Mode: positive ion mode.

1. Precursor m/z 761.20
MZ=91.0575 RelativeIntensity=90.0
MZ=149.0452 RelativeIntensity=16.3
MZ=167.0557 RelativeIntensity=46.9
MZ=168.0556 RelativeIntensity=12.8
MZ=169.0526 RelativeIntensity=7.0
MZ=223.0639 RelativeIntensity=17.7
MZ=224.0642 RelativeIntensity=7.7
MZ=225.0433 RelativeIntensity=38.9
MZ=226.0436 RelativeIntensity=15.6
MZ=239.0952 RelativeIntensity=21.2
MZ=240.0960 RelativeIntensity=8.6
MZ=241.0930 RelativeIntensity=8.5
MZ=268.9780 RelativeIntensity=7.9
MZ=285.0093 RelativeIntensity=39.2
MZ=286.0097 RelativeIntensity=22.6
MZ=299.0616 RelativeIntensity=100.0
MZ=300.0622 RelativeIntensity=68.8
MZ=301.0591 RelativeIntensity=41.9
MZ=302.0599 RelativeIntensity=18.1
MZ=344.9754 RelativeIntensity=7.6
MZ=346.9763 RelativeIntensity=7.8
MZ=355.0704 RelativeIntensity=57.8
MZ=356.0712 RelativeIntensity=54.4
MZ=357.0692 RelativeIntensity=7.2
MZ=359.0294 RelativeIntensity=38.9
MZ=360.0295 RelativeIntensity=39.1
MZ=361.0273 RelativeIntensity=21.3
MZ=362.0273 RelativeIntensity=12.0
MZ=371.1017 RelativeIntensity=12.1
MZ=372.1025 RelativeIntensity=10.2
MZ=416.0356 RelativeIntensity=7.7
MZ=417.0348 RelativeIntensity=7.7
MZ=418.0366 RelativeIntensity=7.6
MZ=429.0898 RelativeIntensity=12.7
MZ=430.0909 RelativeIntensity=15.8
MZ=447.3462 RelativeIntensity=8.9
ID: Reads as siloxane background ion. This scan alone may not settle the call. RT 12.7 min.

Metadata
Source given for the study: environmental samples
MS platform: Q Exactive
Preparation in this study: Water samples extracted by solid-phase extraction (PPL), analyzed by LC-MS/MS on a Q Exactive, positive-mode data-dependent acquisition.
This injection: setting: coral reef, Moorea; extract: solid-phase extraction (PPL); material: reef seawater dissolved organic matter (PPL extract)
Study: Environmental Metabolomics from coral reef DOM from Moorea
